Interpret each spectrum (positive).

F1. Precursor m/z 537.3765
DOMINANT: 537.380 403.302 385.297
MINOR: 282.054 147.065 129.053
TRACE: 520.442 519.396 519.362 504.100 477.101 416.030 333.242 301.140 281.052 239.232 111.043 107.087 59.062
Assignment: No confident match or formula. Retention 237 s.

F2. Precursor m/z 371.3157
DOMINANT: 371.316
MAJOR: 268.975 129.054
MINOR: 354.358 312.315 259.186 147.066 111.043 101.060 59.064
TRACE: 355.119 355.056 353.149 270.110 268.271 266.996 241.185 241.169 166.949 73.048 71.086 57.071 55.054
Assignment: Ion formula C22H43O4+; adduct and structure open. This scan alone may not settle the call. Retention 238 s.

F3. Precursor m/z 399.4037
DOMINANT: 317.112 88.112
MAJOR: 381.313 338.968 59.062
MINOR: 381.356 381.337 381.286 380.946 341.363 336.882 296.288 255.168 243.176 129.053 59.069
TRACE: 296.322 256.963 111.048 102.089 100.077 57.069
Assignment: Small ions: 88.112 C5H14N+, 57.069 C4H9+. Retention 238 s.

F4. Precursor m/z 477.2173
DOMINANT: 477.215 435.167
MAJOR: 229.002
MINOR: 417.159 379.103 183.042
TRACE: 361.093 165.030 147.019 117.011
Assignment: Best ion formula, uncertain: C22H39O7P2+. Retention 239 s.

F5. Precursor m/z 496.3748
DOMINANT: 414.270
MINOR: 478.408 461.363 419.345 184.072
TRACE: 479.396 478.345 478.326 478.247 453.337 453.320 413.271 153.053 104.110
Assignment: Best ion formula, uncertain: C25H55NO6P+. This scan alone may not settle the call. Retention 239 s.

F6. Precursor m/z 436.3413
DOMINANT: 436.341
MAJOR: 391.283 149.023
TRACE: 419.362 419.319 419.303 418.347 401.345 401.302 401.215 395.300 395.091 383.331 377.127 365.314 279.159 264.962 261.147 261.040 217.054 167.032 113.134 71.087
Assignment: Losses from the precursor: C2H7N to 391.283. Best ion formula, uncertain: C26H46NO4+. This ion alone may not settle the call. Retention 241 s.

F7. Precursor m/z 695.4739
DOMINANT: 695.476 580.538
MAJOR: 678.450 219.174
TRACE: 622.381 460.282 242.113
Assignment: Losses from the precursor: NH3 to 678.450. Best ion formula, uncertain: C40H63N4O6+. Retention 245 s.

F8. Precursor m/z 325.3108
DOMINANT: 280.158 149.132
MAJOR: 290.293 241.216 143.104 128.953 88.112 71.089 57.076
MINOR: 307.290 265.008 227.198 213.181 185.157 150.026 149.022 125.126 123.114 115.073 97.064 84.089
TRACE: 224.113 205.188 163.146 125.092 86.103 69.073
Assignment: Ion formula C21H41O2+; adduct and structure open. This scan alone may not settle the call. Retention 245 s.

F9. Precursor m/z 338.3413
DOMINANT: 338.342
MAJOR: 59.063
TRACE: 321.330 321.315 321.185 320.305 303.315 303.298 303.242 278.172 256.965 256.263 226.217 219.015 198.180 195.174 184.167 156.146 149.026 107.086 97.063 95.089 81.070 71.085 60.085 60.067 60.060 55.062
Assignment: Ion formula C22H44NO+; adduct and structure open. This scan alone may not settle the call. Retention 245 s.

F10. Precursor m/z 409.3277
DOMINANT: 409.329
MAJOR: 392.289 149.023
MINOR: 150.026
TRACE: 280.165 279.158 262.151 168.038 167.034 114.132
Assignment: Best ion formula, uncertain: C23H46NaO4+. This ion alone may not settle the call. Retention 245 s.

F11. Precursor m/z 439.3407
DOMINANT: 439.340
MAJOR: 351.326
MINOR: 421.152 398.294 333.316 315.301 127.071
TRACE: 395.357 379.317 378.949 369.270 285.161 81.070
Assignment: Best ion formula, uncertain: C26H47O5+. This scan alone may not settle the call. Retention 246 s.
Structure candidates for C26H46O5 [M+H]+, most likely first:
- CCCCCCCCCCCCCCCCCC=C1CC(CO)(COC(C)=O)OC1=O 0.12
- other 0.88

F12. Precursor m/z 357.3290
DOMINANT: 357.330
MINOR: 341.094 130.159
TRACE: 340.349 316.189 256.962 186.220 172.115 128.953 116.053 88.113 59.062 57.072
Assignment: C21H45N2S+; most likely C21H44N2S as [M+H]+. No structure assigned. Retention 250 s.

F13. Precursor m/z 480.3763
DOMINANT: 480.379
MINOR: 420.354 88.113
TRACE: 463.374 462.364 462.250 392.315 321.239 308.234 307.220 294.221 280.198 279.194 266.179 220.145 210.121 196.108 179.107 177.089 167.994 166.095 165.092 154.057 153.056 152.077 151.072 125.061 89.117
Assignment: Losses from the precursor: H2O to 462.364, C2H4O2 to 420.354. Small ions: 125.061 C7H9O2+, 88.113 C5H14N+. Retention 253 s.

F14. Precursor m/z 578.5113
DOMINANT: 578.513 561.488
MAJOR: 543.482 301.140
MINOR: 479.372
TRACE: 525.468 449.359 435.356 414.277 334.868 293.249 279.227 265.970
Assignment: Best ion formula, uncertain: C36H68NO4+. This scan alone may not settle the call. Retention 254 s.

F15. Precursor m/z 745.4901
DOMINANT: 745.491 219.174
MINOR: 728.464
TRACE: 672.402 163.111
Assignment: Losses from the precursor: NH3 to 728.464. Tentatively CC(C)(C)c1cc(Cn2c(=O)n(Cc3cc(C(C)(C)C)c(O)c(C(C)(C)C)c3)c(=O)n(Cc3cc(C(C)(C)C)c(O)c(C(C)(C)C)c3)c2=O)ccc1O (C44H61N3O6, [M+NH4]+). Class: Benzene and substituted derivatives. Retention 257 s.
Structure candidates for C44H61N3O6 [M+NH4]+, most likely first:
- CC(C)(C)c1cc(Cn2c(=O)n(Cc3cc(C(C)(C)C)c(O)c(C(C)(C)C)c3)c(=O)n(Cc3cc(C(C)(C)C)c(O)c(C(C)(C)C)c3)c2=O)ccc1O 0.67
- other 0.33

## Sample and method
Sample origin: Mus musculus
Treatment: control diet
Strain: C57BL/6
Material: plasma
Time: 16 weeks of age
Study: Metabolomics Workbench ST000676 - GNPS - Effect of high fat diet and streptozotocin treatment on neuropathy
